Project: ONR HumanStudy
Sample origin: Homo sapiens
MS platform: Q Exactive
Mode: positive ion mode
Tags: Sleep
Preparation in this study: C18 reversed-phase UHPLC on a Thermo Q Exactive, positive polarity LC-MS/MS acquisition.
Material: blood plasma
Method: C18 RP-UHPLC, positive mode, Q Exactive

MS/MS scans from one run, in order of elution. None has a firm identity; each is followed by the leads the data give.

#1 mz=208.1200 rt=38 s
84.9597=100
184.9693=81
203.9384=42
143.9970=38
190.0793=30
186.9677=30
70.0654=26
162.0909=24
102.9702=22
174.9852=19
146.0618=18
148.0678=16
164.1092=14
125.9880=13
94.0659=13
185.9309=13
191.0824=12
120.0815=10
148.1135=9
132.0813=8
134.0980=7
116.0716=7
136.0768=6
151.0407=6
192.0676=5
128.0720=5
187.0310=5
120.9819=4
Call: By mass alone: 132.0813 C9H10N+, 70.0654 C4H8N+. Commonly read as 70.0654 (proline immonium), though other structures fit. No formula scored well. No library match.

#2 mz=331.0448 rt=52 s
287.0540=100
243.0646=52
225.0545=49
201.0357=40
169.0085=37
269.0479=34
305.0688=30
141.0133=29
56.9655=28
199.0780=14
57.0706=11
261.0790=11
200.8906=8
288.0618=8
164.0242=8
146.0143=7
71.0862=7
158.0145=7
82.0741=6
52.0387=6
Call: Losses from the precursor: CO2 to 287.0540. By mass alone: 71.0862 C5H11+, 57.0706 C4H9+. No formula scored well. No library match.

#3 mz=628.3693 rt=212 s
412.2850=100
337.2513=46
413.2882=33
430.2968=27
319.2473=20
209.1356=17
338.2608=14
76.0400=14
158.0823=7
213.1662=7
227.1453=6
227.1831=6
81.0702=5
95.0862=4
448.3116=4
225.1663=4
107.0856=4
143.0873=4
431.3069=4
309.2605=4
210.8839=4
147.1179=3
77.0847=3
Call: C32H54NO11+; most likely C32H53NO11 as [M+H]+. No structure assigned.

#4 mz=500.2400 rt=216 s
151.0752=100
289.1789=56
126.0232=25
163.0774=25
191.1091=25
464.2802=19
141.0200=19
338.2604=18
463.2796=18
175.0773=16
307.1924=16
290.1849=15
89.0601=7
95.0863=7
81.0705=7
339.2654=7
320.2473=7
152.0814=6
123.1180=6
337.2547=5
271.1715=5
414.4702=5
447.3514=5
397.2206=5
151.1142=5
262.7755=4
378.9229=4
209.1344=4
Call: By mass alone: 95.0863 C7H11+, 89.0601 C4H9O2+, 81.0705 C6H9+. No formula scored well. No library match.

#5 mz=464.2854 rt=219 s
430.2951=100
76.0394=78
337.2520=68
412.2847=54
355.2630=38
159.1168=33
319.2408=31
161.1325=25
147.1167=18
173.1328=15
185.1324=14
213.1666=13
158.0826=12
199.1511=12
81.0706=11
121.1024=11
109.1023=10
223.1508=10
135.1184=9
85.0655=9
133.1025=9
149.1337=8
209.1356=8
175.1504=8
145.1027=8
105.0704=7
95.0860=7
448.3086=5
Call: By mass alone: 173.1328 C13H17+, 161.1325 C12H17+, 159.1168 C12H15+, 147.1167 C11H15+, 105.0704 C8H9+, 95.0860 C7H11+, 85.0655 C5H9O+, 81.0706 C6H9+, 76.0394 C2H6NO2+. Ranked ion formulas (unconfirmed): C26H42NO4S+ 0.16. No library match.

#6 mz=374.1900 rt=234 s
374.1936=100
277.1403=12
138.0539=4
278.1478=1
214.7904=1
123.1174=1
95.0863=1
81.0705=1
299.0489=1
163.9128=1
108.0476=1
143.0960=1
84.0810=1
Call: By mass alone: 123.1174 C9H15+, 95.0863 C7H11+, 84.0810 C5H10N+, 81.0705 C6H9+. No formula scored well. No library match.

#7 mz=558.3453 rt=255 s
504.3161=100 (C29H46NO4S+ loss of 3 H2O)
505.3172=52 (C26H49O7S+ loss of C3H3N)
126.0219=51 (C2H8NO3S+)
379.3063=41 (C20H43O6+ loss of C9H9NOS)
159.1185=29
145.1026=28
213.1661=15 (C13H25S+)
227.1821=13 (C14H27S+)
81.0705=11 (C6H9+)
380.3094=11
250.1130=11
95.0862=10 (C7H11+)
107.0863=10 (C8H11+)
222.9227=8
123.1178=8
515.0103=8
493.3246=8
478.4554=7
450.8986=7
116.1231=6
60.0881=5
68.9505=5
Call: C29H52NO7S+; most likely C29H51NO7S as [M+H]+. No structure assigned. Likely class: Steroids and steroid derivatives.
Chance of each structure for C29H51NO7S [M+H]+: CC(CCCC(C)C1CCC2C3C(O)CC4CC(O)CCC4(C)C3CC(O)C12C)C(=O)NCCS(=O)(=O)O (0.40); CC(CCCC(C)C1CCC2C3C(O)CC4CC(O)CC(O)C4(C)C3CCC12C)C(=O)NCCS(=O)(=O)O (0.06); something else (0.54)

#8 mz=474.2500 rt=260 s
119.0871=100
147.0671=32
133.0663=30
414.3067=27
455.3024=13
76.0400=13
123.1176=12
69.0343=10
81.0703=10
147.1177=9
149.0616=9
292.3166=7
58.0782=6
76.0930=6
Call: By mass alone: 147.1177 C11H15+, 123.1176 C9H15+, 81.0703 C6H9+, 76.0400 C2H6NO2+, 69.0343 C4H5O+. No formula scored well. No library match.

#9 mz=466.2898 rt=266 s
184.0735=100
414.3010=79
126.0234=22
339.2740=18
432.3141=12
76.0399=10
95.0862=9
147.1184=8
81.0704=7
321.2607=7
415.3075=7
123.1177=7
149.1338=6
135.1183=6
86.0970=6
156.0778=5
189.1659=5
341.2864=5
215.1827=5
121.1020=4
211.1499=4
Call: By mass alone: 123.1177 C9H15+, 95.0862 C7H11+, 86.0970 C5H12N+, 81.0704 C6H9+, 76.0399 C2H6NO2+. No formula scored well. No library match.

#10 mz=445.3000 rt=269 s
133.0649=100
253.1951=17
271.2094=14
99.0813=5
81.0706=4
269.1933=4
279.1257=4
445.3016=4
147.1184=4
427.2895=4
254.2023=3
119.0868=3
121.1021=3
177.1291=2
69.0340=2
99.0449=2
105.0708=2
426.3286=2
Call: Ranked ion formulas (unconfirmed): C25H41N4OS+ 0.19. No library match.

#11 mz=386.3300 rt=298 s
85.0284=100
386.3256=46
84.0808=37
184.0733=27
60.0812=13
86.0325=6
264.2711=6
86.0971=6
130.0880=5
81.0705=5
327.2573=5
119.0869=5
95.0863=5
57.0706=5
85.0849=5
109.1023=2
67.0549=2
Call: By mass alone: 95.0863 C7H11+, 86.0971 C5H12N+, 85.0284 C4H5O2+, 84.0808 C5H10N+, 81.0705 C6H9+, 60.0812 C3H10N+, 57.0706 C4H9+. Commonly read as 85.0284 (the acylcarnitine marker), 84.0808 (lysine or pipecolate immonium), though other structures fit. No formula scored well. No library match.

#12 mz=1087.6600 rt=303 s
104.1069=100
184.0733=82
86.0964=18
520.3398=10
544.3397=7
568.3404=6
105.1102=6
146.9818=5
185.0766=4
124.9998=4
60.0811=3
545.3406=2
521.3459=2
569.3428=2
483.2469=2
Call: By mass alone: 104.1069 C5H14NO+, 86.0964 C5H12N+. Commonly read as 104.1069 (choline), though other structures fit. No formula scored well. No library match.

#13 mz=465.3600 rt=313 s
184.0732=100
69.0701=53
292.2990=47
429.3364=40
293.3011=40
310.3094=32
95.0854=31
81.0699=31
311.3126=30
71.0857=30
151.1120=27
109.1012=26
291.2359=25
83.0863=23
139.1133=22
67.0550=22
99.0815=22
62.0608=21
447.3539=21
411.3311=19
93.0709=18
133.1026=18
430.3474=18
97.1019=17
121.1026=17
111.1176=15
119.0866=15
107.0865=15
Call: By mass alone: 151.1120 C10H15O+, 111.1176 C8H15+, 109.1012 C8H13+, 107.0865 C8H11+, 97.1019 C7H13+, 95.0854 C7H11+, 83.0863 C6H11+, 81.0699 C6H9+, 71.0857 C5H11+, 69.0701 C5H9+, 67.0550 C5H7+, 62.0608 C2H8NO+. No formula scored well. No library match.

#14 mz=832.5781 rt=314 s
184.0733=100
146.9817=50 (C2H5NaO4P+)
86.0964=45 (C5H12N+)
649.5158=11
124.9999=6
650.5097=5
95.0854=4
57.0703=4
71.0857=3
81.0700=3
71.0732=3
185.0770=3
773.5100=3
91.0542=3
104.1069=2
60.0811=2
67.0545=2
Call: Ion formula probably C46H84NNaO8P+. Likely class: Glycerophospholipids.

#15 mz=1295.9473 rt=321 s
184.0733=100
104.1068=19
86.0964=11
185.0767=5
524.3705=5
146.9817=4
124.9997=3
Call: By mass alone: 104.1068 C5H14NO+, 86.0964 C5H12N+. Commonly read as 104.1068 (choline), though other structures fit. No formula scored well. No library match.

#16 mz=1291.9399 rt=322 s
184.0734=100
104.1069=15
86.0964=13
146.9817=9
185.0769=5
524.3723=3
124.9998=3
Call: By mass alone: 104.1069 C5H14NO+, 86.0964 C5H12N+. No formula scored well. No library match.

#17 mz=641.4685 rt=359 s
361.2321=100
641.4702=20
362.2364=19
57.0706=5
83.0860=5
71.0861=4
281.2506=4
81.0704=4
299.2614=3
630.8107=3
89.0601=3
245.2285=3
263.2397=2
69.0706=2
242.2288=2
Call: By mass alone: 83.0860 C6H11+, 57.0706 C4H9+. No formula scored well. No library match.

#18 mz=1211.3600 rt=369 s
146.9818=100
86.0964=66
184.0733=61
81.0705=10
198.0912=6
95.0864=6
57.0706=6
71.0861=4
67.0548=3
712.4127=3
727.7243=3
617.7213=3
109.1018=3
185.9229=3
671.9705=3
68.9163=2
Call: By mass alone: 95.0864 C7H11+, 86.0964 C5H12N+, 81.0705 C6H9+, 57.0706 C4H9+. No formula scored well. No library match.

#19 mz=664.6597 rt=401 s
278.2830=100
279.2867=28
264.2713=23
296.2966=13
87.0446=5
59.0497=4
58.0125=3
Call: Ranked ion formulas (unconfirmed): C43H86NO3+ 0.35. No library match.
